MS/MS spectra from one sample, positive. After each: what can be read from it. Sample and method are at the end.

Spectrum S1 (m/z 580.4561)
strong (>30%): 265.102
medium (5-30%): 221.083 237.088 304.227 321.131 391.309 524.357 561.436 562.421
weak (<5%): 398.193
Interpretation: Tentative composition C34H62NO6+. This scan alone may not settle the call. Retention time: 592 s.

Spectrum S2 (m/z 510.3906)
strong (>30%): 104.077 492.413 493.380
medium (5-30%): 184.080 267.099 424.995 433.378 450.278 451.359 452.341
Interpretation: Tentative composition C26H57NO6P+. Some main peaks are unassigned, so the spectrum may be mixed. Retention time: 593 s.

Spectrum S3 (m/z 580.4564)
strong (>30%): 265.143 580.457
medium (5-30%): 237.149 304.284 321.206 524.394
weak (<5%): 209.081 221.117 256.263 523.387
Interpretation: Tentative composition C34H62NO6+. This scan alone may not settle the call. Retention time: 601 s.
Peaks:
- 221.117 = C13H17O3+
- 237.149 = C14H21O3+
- 265.143 = C15H21O4+
- 304.284 = C17H38NO3+
- 321.206 = C19H29O4+
- 524.394 = C30H54NO6+ (loss of C4H8)
- 580.457 = precursor

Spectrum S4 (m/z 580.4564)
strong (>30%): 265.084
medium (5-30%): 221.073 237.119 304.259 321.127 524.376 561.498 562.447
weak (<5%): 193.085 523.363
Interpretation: Tentative composition C34H62NO6+. This scan alone may not settle the call. Retention time: 602 s.

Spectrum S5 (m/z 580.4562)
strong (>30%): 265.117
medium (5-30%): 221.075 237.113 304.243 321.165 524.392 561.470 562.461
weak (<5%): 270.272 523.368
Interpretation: Tentative composition C34H62NO6+. Some main peaks are unassigned, so the spectrum may be mixed. Retention time: 612 s.

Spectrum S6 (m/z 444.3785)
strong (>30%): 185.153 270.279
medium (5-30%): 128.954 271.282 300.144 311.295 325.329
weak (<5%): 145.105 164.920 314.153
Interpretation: Candidate ion formulas, none certain: C24H50N3O4+ (41% of fragment height). Retention time: 612 s.

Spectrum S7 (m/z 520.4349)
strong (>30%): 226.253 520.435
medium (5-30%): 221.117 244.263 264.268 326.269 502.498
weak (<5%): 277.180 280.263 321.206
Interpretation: Candidate ion formulas, none certain: C32H58NO4+ (83% of fragment height). Assuming C32H58NO4+: fragment formulas: 326.269 C19H36NO3+, 321.206 C19H29O4+, 280.263 C18H34NO+, 277.180 C17H25O3+, 264.268 C18H34N+, 244.263 C15H34NO+, 226.253 C15H32N+, 221.117 C13H17O3+. Retention time: 637 s.

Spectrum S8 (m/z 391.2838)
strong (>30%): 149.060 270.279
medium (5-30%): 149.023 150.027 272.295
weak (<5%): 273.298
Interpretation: Composition C24H39O4+; not identified further. This scan alone may not settle the call. Some main peaks are unassigned, so the spectrum may be mixed. Retention time: 645 s.

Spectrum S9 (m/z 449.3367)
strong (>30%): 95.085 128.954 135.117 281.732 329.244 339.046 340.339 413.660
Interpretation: Tentative composition C26H45N2O4+. Retention time: 646 s.

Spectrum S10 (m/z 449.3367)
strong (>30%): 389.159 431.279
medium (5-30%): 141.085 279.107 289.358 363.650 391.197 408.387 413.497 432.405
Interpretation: Tentative composition C26H45N2O4+. This scan alone may not settle the call. Some main peaks are unassigned, so the spectrum may be mixed. Retention time: 647 s.

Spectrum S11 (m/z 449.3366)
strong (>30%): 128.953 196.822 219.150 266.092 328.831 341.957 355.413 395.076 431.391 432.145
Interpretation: Tentative composition C26H45N2O4+. This scan alone may not settle the call. Retention time: 653 s.

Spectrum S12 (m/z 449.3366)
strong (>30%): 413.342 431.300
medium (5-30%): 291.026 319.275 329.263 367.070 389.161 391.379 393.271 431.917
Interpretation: Tentative composition C26H45N2O4+. This scan alone may not settle the call. Retention time: 654 s.

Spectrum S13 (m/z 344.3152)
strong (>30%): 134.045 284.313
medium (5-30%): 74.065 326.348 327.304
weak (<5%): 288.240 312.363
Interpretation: Composition C20H42NO3+; not identified further. This scan alone may not settle the call. Retention time: 655 s.

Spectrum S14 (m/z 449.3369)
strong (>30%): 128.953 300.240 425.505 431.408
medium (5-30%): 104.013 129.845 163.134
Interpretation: Tentative composition C26H45N2O4+. This scan alone may not settle the call. Retention time: 663 s.

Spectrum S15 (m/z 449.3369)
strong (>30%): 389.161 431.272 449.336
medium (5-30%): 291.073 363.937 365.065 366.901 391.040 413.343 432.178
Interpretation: Tentative composition C26H45N2O4+. This scan alone may not settle the call. Some main peaks are unassigned, so the spectrum may be mixed. Retention time: 664 s.

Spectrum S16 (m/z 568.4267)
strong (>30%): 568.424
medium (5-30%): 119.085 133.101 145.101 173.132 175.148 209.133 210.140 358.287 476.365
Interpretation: Candidate ion formulas, none certain: C36H59NO2P+ (100% of fragment height); C37H59ClNO+ (100% of fragment height). If right, neutral C36H58NO2P, [M+H]+. Assuming C36H59NO2P+: main product ions: 476.365 C29H51NO2P+, 358.287 C20H41NO2P+. Retention time: 665 s.

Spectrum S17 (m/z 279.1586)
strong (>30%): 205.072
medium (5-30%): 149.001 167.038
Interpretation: Composition C16H23O4+; not identified further. This scan alone may not settle the call. Some main peaks are unassigned, so the spectrum may be mixed. Retention time: 676 s.

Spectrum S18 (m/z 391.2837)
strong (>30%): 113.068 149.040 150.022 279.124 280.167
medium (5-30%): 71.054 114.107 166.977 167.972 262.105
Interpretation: Tentative composition C24H39O4+. This scan alone may not settle the call. Some main peaks are unassigned, so the spectrum may be mixed. Retention time: 677 s.

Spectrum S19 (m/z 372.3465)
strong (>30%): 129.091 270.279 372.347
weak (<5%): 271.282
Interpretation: Composition C22H46NO3+; not identified further. This scan alone may not settle the call. Retention time: 679 s.
Peaks:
- 129.091 = C7H13O2+
- 270.279 = C17H36NO+
- 372.347 = precursor

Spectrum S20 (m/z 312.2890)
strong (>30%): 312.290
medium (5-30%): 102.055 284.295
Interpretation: Tentative composition C19H38NO2+. This scan alone may not settle the call. Retention time: 681 s.
Peaks:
- 102.055 = C4H8NO2+
- 284.295 = C18H38NO+ (loss of CO)
- 312.290 = precursor

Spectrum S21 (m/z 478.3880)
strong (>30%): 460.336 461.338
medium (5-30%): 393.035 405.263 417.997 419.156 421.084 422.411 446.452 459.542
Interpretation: Tentative composition C29H52NO4+. This scan alone may not settle the call. Some main peaks are unassigned, so the spectrum may be mixed. Retention time: 684 s.

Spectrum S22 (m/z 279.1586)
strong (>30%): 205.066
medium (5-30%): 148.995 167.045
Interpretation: Tentative composition C16H23O4+. This scan alone may not settle the call. Some main peaks are unassigned, so the spectrum may be mixed. Retention time: 685 s.

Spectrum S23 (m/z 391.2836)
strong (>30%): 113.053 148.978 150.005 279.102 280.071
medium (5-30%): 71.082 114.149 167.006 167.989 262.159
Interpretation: Tentative composition C24H39O4+. This scan alone may not settle the call. Some main peaks are unassigned, so the spectrum may be mixed. Retention time: 686 s.

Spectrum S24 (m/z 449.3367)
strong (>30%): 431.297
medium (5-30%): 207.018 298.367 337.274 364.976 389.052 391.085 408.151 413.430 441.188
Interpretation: Tentative composition C26H45N2O4+. This scan alone may not settle the call. Some main peaks are unassigned, so the spectrum may be mixed. Retention time: 686 s.

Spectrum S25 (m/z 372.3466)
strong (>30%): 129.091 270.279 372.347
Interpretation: Composition C22H46NO3+; not identified further. This scan alone may not settle the call. Retention time: 688 s.
Peaks:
- 129.091 = C7H13O2+
- 270.279 = C17H36NO+
- 372.347 = precursor

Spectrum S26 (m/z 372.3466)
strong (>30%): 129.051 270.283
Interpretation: Composition C22H46NO3+; not identified further. This scan alone may not settle the call. Some main peaks are unassigned, so the spectrum may be mixed. Retention time: 689 s.

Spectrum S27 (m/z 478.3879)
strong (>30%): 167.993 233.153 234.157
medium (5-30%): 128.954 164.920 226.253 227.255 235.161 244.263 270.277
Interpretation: Tentative composition C29H52NO4+. This scan alone may not settle the call. Retention time: 693 s.

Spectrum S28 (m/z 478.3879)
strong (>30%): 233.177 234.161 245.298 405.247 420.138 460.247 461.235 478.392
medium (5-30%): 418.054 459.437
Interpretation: Tentative composition C29H52NO4+. This scan alone may not settle the call. Some main peaks are unassigned, so the spectrum may be mixed. Retention time: 694 s.

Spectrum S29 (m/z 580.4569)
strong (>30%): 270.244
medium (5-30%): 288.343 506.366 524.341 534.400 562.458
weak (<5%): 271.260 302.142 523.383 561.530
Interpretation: Tentative composition C34H62NO6+. This scan alone may not settle the call. Retention time: 696 s.

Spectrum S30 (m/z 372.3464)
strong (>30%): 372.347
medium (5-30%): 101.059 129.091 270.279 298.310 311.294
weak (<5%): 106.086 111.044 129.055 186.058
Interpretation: Tentative composition C22H46NO3+. This scan alone may not settle the call. Retention time: 702 s.
Peaks:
- 101.059 = C5H9O2+
- 106.086 = C4H12NO2+
- 111.044 = C6H7O2+
- 129.055 = C6H9O3+
- 129.091 = C7H13O2+
- 270.279 = C17H36NO+
- 298.310 = C19H40NO+ (loss of C3H6O2)
- 311.294 = C20H39O2+ (loss of C2H7NO)
- 372.347 = precursor

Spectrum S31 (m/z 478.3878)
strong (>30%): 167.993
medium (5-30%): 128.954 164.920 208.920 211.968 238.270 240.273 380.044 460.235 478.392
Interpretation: Composition C29H52NO4+; not identified further. This scan alone may not settle the call. Retention time: 706 s.

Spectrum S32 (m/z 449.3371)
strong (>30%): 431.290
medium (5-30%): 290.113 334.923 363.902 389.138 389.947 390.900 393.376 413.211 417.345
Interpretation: Tentative composition C26H45N2O4+. This scan alone may not settle the call. Some main peaks are unassigned, so the spectrum may be mixed. Retention time: 712 s.

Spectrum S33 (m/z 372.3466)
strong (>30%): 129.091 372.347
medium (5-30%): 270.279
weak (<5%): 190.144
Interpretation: Tentative composition C22H46NO3+. This scan alone may not settle the call. Retention time: 713 s.
Peaks:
- 129.091 = C7H13O2+
- 270.279 = C17H36NO+
- 372.347 = precursor

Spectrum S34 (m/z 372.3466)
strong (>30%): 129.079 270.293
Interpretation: Tentative composition C22H46NO3+. This scan alone may not settle the call. Retention time: 714 s.

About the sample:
Organism: Homo sapiens
Sample metadata: extract: modified Folch chloroform/methanol; material: plasma; method: LC-MS positive mode, Orbitrap Velos, CSH column
Study: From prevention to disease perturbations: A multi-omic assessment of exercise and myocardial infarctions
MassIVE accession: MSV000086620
